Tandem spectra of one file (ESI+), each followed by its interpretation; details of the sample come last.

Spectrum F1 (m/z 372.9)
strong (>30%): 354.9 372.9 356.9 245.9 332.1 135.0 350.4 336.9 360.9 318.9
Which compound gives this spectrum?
Likely inorganic or metal-containing ion. RT = 11.9 min

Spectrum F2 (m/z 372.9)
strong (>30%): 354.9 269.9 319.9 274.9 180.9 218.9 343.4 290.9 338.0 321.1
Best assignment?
Likely inorganic or metal-containing ion. RT = 19.8 min

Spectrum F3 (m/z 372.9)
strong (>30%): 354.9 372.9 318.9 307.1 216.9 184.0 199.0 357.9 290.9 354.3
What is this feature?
Likely inorganic or metal-containing ion. RT = 12.5 min

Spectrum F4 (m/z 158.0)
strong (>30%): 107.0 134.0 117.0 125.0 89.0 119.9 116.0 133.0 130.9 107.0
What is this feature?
Likely inorganic or metal-containing ion. RT = 19.5 min

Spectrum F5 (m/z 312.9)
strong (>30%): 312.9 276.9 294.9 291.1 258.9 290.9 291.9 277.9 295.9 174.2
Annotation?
Likely inorganic or metal-containing ion. RT = 19.3 min

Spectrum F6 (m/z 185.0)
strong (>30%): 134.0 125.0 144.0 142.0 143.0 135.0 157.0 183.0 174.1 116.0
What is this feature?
Likely inorganic or metal-containing ion. RT = 21.7 min

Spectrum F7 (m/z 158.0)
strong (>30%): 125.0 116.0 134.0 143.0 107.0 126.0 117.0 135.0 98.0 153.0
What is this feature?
Likely inorganic or metal-containing ion. RT = 19.2 min

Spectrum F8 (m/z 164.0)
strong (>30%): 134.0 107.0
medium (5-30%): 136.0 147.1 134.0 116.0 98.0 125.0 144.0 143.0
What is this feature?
Likely inorganic or metal-containing ion. RT = 16.7 min

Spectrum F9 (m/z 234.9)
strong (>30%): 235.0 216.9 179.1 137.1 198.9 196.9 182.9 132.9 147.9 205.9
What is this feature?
Likely inorganic or metal-containing ion. RT = 23.2 min

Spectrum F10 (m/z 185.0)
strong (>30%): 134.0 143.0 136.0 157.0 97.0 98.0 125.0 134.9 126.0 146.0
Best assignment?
Likely inorganic or metal-containing ion. RT = 21.6 min

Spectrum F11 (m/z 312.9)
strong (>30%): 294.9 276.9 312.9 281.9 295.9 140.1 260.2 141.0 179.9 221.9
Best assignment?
Likely inorganic or metal-containing ion. RT = 18.0 min

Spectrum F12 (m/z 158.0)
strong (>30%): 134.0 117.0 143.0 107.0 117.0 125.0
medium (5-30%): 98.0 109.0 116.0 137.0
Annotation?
Likely inorganic or metal-containing ion. RT = 21.8 min

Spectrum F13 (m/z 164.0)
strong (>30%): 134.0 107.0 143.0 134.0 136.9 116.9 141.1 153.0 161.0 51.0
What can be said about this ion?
Likely inorganic or metal-containing ion. RT = 18.2 min

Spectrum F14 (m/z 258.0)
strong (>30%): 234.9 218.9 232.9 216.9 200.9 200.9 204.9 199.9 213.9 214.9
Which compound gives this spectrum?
Likely inorganic or metal-containing ion. RT = 19.7 min

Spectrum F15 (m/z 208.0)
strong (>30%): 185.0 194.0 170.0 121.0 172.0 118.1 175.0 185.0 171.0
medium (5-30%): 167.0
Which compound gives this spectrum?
Likely inorganic or metal-containing ion. RT = 21.8 min

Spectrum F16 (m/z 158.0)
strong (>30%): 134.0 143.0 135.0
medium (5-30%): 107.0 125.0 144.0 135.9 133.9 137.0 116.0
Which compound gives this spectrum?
Likely inorganic or metal-containing ion. RT = 19.1 min

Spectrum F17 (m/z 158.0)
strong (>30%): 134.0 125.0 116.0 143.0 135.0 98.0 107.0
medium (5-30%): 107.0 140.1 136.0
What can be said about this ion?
Likely inorganic or metal-containing ion. RT = 12.2 min

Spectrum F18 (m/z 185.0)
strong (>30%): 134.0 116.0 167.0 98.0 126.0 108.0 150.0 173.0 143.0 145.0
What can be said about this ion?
Likely inorganic or metal-containing ion. RT = 19.5 min

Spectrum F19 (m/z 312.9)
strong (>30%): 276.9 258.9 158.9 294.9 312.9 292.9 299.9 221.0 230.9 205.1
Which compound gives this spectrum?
Likely inorganic or metal-containing ion. RT = 18.3 min

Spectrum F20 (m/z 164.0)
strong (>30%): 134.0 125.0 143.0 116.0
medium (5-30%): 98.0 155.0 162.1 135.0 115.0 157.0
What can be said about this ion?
Likely inorganic or metal-containing ion. RT = 11.7 min

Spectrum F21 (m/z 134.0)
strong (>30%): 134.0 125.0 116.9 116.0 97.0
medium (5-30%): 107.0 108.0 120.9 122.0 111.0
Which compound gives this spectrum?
Likely inorganic or metal-containing ion. RT = 12.9 min

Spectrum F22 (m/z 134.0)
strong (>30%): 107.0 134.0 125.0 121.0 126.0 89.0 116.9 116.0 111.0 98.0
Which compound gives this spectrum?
Likely inorganic or metal-containing ion. RT = 14.1 min

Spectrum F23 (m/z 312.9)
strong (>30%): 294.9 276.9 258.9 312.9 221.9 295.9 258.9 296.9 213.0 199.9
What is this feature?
Likely inorganic or metal-containing ion. RT = 17.9 min

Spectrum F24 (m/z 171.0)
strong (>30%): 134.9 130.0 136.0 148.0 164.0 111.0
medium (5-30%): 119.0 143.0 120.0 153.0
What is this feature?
Likely inorganic or metal-containing ion. RT = 22.0 min

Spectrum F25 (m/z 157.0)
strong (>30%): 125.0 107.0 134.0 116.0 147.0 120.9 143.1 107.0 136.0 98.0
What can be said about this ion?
Likely inorganic or metal-containing ion. RT = 17.2 min

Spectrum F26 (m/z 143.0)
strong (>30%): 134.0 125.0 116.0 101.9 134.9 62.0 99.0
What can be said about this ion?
Likely inorganic or metal-containing ion. RT = 12.2 min

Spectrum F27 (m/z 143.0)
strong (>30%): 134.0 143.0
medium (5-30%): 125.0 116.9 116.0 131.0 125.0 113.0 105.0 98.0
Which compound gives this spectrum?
Likely inorganic or metal-containing ion. RT = 12.1 min

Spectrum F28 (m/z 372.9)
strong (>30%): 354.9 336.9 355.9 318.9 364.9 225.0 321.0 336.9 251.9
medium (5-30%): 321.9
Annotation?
Likely inorganic or metal-containing ion. RT = 11.8 min

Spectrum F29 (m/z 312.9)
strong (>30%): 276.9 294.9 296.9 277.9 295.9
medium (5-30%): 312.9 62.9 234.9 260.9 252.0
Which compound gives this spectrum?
Likely inorganic or metal-containing ion. RT = 20.6 min

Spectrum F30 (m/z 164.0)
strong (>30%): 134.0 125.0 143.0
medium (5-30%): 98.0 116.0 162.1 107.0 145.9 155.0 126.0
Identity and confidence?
Likely inorganic or metal-containing ion. RT = 11.7 min

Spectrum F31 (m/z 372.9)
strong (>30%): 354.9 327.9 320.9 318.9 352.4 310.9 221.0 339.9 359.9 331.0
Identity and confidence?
Likely inorganic or metal-containing ion. RT = 19.8 min

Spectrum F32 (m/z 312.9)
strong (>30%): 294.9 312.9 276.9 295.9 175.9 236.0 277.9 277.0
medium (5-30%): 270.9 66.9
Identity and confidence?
Likely inorganic or metal-containing ion. RT = 13.0 min

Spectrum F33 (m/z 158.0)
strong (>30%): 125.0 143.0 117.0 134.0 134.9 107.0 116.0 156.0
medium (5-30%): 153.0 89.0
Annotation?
Likely inorganic or metal-containing ion. RT = 22.0 min

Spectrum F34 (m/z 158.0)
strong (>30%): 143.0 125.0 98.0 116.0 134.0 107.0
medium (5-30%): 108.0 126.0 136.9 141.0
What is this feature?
Likely inorganic or metal-containing ion. RT = 19.7 min

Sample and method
Sample origin: Mus musculus
MS platform: maXis
Study design: Mass spectrometry of mouse samples from a maternal immune stimulation model of autism. Samples cover feces, intestine, cecum, brain and serum, plus plant feed and control runs.
Sample: material: brain
Study: Autism MIA mouse model 20140808
